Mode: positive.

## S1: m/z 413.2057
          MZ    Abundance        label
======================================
    117.0347         15.6
    119.0513         14.7
    130.0673          8.8
    133.1008          9.9    C10H13+
    134.0357          9.2
    137.0668          9.3
    145.0290         92.0    C9H5O2+
    147.0429         24.8
    149.0583         25.5
    157.1402          9.1
    166.0743         10.2 C8H10N2O2+•
    170.0838          9.0
    177.0539        100.0   C10H9O3+
    178.0618         10.0 C10H10O3+•
    199.1835          8.9
    220.1345         15.6 C13H18NO2+
    237.1567         10.0
    250.1385          9.4
Interpretation: Likely formula C23H28N2O5 ([M+H]+, ion C23H29N2O5+). RT 4.1 min.
Structure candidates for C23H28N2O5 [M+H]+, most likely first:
  COc1cc(C=CC(=O)NCCCCNC(=O)CCc2ccc(O)cc2)ccc1O (in silico) 12%
  none of these 88%

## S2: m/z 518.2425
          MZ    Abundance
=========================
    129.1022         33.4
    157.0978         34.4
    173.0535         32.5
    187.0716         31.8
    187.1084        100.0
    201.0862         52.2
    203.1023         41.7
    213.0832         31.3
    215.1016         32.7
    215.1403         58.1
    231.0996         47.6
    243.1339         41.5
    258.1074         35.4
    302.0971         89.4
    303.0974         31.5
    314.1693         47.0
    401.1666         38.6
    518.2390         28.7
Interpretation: Not annotated. RT 2.7 min.

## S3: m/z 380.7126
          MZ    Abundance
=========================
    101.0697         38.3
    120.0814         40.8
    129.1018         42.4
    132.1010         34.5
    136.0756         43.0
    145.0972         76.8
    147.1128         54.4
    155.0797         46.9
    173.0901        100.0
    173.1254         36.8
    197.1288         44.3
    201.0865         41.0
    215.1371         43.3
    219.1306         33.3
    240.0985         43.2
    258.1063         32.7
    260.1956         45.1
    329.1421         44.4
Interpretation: Low-mass fragments fit 120.0814 C8H10N+. Possible markers: 120.0814 (phenylalanine immonium). RT 2.3 min.

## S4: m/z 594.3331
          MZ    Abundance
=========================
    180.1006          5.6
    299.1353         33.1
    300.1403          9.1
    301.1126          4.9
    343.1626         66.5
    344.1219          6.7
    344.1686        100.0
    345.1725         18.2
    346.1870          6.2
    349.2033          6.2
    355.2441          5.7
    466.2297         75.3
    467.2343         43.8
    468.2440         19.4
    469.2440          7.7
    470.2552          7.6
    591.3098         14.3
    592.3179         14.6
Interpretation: Likely formula C33H44N4O6 ([M+H]+, ion C33H45N4O6+). Likely class: Tetrapyrroles and derivatives. What was isolated is the M+1 isotope of that ion. RT 4.8 min.

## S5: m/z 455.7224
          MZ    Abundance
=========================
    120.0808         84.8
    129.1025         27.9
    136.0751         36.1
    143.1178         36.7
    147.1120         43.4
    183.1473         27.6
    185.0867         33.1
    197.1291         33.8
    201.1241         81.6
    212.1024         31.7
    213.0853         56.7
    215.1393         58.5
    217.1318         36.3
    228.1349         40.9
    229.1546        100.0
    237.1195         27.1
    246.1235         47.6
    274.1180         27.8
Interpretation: Low-mass fragments fit 147.1120 C6H15N2O2+, 120.0808 C8H10N+. Possible markers: 120.0808 (phenylalanine immonium). RT 3.5 min.

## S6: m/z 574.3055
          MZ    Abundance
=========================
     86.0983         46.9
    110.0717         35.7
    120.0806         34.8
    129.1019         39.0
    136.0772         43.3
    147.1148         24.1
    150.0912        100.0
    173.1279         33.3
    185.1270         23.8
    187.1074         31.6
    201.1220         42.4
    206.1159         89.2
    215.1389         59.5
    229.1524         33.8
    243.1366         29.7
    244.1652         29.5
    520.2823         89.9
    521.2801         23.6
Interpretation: Low-mass fragments fit 120.0806 C8H10N+. Possible markers: 120.0806 (phenylalanine immonium). RT 3.4 min.

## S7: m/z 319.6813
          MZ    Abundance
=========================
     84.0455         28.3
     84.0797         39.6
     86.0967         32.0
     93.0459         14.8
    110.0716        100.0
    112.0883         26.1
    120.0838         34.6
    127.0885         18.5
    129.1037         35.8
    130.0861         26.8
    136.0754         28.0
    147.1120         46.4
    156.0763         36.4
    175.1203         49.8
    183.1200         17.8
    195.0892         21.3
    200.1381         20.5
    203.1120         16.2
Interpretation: Low-mass fragments fit 86.0967 C5H12N+, 84.0797 C5H10N+. Possible markers: 86.0967 (leucine or isoleucine immonium), 84.0797 (lysine or pipecolate immonium). RT 2.6 min.

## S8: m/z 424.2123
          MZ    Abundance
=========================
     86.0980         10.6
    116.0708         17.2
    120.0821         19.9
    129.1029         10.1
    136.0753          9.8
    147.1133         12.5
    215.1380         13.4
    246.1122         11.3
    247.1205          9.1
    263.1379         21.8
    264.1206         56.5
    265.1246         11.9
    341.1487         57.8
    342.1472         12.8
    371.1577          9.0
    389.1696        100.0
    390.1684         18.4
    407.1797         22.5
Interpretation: Low-mass fragments fit 129.1029 C6H13N2O+, 116.0708 C5H10NO2+. RT 3.1 min.

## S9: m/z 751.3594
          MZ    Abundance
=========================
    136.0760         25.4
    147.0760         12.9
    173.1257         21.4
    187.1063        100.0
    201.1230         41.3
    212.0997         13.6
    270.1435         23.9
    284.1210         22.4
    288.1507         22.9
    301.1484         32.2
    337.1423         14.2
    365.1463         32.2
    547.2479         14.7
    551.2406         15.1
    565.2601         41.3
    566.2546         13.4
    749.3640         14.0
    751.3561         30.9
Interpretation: Low-mass fragments fit 147.0760 C5H11N2O3+, 136.0760 C8H10NO+. Possible markers: 136.0760 (tyrosine immonium). RT 3.1 min.

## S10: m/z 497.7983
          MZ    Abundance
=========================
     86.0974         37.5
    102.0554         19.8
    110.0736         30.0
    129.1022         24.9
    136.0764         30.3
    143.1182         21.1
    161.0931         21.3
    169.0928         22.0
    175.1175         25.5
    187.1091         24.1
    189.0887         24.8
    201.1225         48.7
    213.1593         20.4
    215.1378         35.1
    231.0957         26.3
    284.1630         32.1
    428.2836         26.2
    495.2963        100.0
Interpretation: Low-mass fragments fit 136.0764 C8H10NO+, 102.0554 C4H8NO2+, 86.0974 C5H12N+. Possible markers: 136.0764 (tyrosine immonium), 86.0974 (leucine or isoleucine immonium). RT 3.1 min.

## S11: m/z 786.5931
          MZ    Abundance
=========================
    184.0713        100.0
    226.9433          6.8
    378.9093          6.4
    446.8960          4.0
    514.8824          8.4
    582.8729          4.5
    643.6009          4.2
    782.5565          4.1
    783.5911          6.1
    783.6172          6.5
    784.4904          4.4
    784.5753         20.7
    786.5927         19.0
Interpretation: Tentative composition C44H85NO8P+. RT 13.2 min.

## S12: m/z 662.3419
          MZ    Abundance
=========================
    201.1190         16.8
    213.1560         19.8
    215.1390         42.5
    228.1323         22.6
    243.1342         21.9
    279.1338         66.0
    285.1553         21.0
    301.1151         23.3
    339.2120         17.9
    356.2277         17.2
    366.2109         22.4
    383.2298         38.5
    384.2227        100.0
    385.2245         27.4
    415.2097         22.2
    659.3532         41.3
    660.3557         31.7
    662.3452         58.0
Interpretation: No annotation. RT 3.3 min.

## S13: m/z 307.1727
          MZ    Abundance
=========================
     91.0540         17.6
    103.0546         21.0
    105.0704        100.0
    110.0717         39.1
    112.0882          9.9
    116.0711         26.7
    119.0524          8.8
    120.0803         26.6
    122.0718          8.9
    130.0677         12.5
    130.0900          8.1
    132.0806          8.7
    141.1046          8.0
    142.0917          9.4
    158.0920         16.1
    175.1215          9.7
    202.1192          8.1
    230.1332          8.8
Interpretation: Low-mass fragments fit 158.0920 C6H12N3O2+, 120.0803 C8H10N+, 116.0711 C5H10NO2+, 105.0704 C8H9+, 103.0546 C8H7+, 91.0540 C7H7+. Possible markers: 120.0803 (phenylalanine immonium), 91.0540 (benzyl or tropylium). RT 3.0 min.

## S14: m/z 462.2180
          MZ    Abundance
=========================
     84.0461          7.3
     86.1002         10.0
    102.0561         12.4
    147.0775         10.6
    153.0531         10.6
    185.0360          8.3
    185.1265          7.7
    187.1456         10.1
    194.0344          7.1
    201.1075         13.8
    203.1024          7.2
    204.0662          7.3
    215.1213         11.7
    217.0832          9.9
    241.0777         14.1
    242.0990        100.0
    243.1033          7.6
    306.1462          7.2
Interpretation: Low-mass fragments fit 102.0561 C4H8NO2+. RT 1.3 min.

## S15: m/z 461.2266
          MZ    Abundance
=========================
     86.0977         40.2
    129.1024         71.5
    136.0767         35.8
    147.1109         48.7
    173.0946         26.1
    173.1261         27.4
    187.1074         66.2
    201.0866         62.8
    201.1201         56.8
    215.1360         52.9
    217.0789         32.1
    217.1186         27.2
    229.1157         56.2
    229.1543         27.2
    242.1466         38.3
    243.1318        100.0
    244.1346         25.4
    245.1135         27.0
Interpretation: Low-mass fragments fit 136.0767 C8H10NO+. Possible markers: 136.0767 (tyrosine immonium). RT 2.8 min.

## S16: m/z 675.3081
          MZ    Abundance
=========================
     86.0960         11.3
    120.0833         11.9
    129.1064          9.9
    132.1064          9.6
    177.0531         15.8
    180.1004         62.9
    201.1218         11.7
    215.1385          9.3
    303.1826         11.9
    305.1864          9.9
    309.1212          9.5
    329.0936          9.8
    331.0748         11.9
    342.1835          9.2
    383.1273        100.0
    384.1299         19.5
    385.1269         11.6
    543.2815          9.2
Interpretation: Low-mass fragments fit 86.0960 C5H12N+. RT 4.6 min.

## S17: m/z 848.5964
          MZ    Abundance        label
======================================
    146.9800         11.9   C3HNO6+•
    184.0728          6.6 C10H11NNaO+
    313.2715          4.7
    459.2469         28.7
    460.2463          6.5
    518.3186        100.0 C28H47NaO7+•
    519.3217         22.0
    520.3314          4.2
Interpretation: Tentative composition C50H83NNaO8+. This ion alone may not settle the call. RT 6.5 min.

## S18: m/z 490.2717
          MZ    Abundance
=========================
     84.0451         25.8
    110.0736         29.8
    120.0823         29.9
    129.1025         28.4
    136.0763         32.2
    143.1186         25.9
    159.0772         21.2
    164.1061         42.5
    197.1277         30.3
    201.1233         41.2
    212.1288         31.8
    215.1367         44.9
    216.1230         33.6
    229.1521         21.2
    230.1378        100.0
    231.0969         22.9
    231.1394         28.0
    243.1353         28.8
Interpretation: Low-mass fragments fit 143.1186 C7H15N2O+, 136.0763 C8H10NO+, 84.0451 C4H6NO+. Possible markers: 136.0763 (tyrosine immonium), 84.0451 (glutamate or glutamine fragment). RT 3.0 min.

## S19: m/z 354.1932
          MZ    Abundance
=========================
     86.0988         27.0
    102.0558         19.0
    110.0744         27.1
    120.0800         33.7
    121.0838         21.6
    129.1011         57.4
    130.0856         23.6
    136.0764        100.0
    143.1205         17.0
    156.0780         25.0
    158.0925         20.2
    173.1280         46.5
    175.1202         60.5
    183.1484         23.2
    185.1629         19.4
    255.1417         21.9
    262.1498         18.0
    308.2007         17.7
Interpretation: Low-mass fragments fit 136.0764 C8H10NO+, 102.0558 C4H8NO2+. Possible markers: 136.0764 (tyrosine immonium). RT 3.1 min.

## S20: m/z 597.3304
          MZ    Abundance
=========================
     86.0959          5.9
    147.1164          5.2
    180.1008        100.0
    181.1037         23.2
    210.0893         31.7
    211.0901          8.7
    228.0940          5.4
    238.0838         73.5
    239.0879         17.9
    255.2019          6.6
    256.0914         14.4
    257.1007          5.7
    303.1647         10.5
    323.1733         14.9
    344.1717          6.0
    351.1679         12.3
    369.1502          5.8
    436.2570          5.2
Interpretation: Low-mass fragments fit 147.1164 C11H15+, 86.0959 C5H12N+. RT 5.5 min.

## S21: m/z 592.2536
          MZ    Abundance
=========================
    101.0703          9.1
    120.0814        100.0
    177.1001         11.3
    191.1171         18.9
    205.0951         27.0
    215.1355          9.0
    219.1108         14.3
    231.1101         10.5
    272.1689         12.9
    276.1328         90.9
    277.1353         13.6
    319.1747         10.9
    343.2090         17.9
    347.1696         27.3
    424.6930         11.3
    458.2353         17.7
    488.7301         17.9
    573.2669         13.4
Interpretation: Low-mass fragments fit 120.0814 C8H10N+, 101.0703 C4H9N2O+. Possible markers: 120.0814 (phenylalanine immonium). RT 2.9 min.

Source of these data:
Organism or sample type: Mus musculus
Mass spectrometer: maXis 4G
Sample: treatment: glycocholic acid gavage; material: caecum; extract: methanol-water (7:3)
Title: Bile acids gavage experiment
